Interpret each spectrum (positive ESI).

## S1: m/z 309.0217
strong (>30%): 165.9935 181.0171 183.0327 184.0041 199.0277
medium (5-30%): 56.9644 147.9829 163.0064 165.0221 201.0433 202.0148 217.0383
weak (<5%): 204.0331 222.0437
Likely metal adduct ion. Energy setting: 50.

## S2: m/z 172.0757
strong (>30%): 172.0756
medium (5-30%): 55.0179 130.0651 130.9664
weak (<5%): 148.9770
Neutral losses: C2H2O to 130.0651. Composition C11H10NO+; not identified further. Energy setting: 10.
Chance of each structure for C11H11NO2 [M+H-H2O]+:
- Indole-3-propionic acid, O=C(O)CCc1c[nH]c2ccccc12, p=26%
- something else, p=74%

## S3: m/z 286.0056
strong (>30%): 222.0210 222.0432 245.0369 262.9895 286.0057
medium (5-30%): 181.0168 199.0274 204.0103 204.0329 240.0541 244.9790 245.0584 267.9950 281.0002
Likely metal adduct ion. Energy setting: 10.

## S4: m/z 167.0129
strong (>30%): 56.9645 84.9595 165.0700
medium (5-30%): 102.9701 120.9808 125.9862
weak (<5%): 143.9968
Likely inorganic or metal-containing ion. Energy setting: 50.

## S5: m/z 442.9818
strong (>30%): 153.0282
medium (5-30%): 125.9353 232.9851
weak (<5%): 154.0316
Likely inorganic or metal-containing ion. This scan alone may not settle the call. Energy setting: 50.

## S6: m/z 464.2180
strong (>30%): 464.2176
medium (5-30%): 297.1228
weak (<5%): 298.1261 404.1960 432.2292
C26H30N3O5+; most likely C26H29N3O5 as [M+H]+. No structure assigned. Likely class: Tetrapyrroles and derivatives. Energy setting: 25.

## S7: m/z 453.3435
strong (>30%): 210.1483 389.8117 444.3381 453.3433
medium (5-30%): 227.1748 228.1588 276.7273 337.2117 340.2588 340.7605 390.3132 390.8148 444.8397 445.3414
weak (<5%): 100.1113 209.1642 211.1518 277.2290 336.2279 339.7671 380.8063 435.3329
C24H45N4O4+; most likely C24H44N4O4 as [M+H]+. No structure assigned. Energy setting: 25.

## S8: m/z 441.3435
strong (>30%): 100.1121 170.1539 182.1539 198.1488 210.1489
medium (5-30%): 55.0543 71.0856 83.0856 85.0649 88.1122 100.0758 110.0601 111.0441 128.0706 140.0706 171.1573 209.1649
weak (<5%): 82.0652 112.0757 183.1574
C23H45N4O4+; most likely C23H44N4O4 as [M+H]+. No structure assigned. Energy setting: 50.

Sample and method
Species named by the depositors: Homo sapiens
Dataset: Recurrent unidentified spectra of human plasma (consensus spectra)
